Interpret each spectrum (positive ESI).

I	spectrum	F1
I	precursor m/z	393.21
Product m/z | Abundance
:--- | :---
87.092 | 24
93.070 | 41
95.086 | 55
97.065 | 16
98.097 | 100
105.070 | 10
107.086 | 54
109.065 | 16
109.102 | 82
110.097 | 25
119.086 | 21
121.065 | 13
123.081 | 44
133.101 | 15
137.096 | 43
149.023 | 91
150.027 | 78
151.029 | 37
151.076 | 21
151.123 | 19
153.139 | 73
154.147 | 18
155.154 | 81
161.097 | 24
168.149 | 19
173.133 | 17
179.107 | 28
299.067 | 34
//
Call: Fragments with one fitting formula: 173.133 C13H17+, 155.154 C9H19N2+, 153.139 C9H17N2+, 151.123 C9H15N2+, 133.101 C10H13+, 119.086 C9H11+, 110.097 C7H12N+, 109.102 C8H13+, 109.065 C7H9O+, 107.086 C8H11+, 105.070 C8H9+, 98.097 C6H12N+, 97.065 C6H9O+, 95.086 C7H11+, 93.070 C7H9+, 87.092 C4H11N2+. Retention time: 5.9 min.

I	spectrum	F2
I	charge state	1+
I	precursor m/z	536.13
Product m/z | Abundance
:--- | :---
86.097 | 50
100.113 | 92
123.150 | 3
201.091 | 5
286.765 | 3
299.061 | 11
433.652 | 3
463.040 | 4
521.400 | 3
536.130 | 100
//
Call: Fragments with one fitting formula: 100.113 C6H14N+, 86.097 C5H12N+. Retention time: 5.8 min.

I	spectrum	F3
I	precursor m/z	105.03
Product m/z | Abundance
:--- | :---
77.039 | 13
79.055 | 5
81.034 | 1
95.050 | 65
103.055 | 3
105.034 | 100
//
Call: Not annotated. Retention time: 5.8 min.

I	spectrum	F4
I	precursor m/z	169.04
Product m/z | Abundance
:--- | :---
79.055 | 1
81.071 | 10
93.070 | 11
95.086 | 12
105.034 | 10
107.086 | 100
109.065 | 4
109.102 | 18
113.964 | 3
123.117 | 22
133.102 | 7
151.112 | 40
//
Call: Fragments with one fitting formula: 93.070 C7H9+. Retention time: 5.8 min.

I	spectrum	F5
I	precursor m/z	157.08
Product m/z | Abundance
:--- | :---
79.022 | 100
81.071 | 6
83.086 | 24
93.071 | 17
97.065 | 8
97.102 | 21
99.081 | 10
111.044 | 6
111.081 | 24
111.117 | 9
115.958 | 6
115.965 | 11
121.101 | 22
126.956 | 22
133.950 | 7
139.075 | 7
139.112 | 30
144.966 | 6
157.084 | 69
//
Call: Fragments with one fitting formula: 121.101 C9H13+, 97.102 C7H13+, 93.071 C7H9+, 83.086 C6H11+, 81.071 C6H9+. Retention time: 5.7 min.

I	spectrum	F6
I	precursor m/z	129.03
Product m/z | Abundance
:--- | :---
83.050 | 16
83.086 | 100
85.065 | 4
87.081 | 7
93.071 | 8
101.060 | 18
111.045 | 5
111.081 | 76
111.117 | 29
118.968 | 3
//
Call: Unassigned. Retention time: 5.8 min.

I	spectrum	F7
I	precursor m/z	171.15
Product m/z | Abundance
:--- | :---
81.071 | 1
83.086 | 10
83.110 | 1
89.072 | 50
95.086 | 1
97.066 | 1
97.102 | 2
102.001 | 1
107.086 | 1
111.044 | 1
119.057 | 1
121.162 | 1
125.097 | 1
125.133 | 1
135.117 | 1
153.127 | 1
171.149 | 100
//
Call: Fragments with one fitting formula: 89.072 C3H9N2O+, 83.086 C6H11+. Retention time: 5.9 min.

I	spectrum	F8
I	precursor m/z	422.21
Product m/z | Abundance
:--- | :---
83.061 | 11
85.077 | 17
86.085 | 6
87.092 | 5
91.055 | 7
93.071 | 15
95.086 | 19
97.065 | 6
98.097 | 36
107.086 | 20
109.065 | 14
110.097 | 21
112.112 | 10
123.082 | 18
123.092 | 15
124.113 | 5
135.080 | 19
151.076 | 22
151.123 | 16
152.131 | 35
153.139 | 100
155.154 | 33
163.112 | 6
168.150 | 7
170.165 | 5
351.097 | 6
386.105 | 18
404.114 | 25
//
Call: Fragments with one fitting formula: 170.165 C9H20N3+, 155.154 C9H19N2+, 153.139 C9H17N2+, 151.123 C9H15N2+, 124.113 C8H14N+, 123.092 C7H11N2+, 123.082 C8H11O+, 112.112 C7H14N+, 110.097 C7H12N+, 107.086 C8H11+, 98.097 C6H12N+, 97.065 C6H9O+, 95.086 C7H11+, 93.071 C7H9+, 91.055 C7H7+, 87.092 C4H11N2+, 85.077 C4H9N2+, 83.061 C4H7N2+. Retention time: 5.9 min.

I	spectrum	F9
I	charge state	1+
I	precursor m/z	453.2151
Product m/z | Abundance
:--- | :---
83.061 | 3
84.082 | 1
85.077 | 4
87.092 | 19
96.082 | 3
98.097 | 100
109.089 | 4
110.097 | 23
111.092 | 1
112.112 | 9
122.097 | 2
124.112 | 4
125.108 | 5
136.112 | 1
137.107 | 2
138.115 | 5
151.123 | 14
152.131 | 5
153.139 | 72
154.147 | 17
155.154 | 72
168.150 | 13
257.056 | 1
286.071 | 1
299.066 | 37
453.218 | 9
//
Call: Fragments with one fitting formula: 155.154 C9H19N2+, 153.139 C9H17N2+, 151.123 C9H15N2+, 112.112 C7H14N+, 110.097 C7H12N+, 98.097 C6H12N+, 87.092 C4H11N2+. Retention time: 5.9 min.

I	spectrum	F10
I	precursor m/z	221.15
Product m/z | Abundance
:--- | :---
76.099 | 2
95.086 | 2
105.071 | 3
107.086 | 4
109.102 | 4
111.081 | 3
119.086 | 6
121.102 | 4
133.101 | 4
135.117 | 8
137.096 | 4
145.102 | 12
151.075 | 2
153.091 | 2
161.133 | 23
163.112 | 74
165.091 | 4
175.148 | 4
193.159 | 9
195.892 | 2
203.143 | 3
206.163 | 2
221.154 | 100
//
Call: Fragments with one fitting formula: 109.102 C8H13+. Retention time: 5.9 min.

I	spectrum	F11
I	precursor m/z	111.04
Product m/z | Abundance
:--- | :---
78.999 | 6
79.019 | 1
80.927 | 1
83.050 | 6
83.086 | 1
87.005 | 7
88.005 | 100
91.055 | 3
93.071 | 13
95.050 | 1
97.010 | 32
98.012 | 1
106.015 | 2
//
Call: No confident match or formula. Retention time: 5.8 min.

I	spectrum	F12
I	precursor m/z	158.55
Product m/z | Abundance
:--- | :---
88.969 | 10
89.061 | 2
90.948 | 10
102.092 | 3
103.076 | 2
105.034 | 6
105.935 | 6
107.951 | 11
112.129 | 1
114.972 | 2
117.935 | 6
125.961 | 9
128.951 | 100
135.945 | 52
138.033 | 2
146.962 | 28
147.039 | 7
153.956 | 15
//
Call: Likely inorganic or metal-containing ion. Retention time: 5.8 min.

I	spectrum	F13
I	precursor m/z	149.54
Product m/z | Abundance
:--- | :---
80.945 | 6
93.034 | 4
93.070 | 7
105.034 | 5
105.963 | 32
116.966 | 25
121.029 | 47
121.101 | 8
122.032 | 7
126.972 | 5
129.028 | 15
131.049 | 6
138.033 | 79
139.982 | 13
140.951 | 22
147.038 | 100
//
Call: Not annotated. Retention time: 5.8 min.

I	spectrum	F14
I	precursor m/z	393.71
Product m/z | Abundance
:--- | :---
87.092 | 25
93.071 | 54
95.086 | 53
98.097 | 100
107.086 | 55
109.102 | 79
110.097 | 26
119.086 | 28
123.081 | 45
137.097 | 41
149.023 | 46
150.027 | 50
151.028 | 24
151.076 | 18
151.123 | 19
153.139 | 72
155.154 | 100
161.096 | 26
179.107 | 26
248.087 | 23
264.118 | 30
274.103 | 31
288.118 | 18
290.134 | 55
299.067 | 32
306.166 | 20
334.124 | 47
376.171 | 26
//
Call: Fragments with one fitting formula: 155.154 C9H19N2+, 153.139 C9H17N2+, 151.123 C9H15N2+, 119.086 C9H11+, 110.097 C7H12N+, 109.102 C8H13+, 107.086 C8H11+, 98.097 C6H12N+, 95.086 C7H11+, 93.071 C7H9+, 87.092 C4H11N2+. Retention time: 5.9 min.

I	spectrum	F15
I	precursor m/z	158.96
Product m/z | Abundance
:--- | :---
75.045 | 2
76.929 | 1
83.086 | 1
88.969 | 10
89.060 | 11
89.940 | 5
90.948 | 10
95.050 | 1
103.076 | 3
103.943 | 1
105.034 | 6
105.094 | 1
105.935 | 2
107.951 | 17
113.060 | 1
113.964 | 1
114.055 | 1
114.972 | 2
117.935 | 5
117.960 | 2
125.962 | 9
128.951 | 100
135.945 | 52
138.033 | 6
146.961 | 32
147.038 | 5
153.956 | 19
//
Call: Likely inorganic or metal-containing ion. Retention time: 5.8 min.

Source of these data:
Mass spectrometer: Q Exactive
Sample: method: Q Exactive; material: mixture of 137 standard compounds; run type: standard; dose: 1 uM
Study: 137 Standarts QE No Background
Keywords: Calibration Curve, 137 Standards
MassIVE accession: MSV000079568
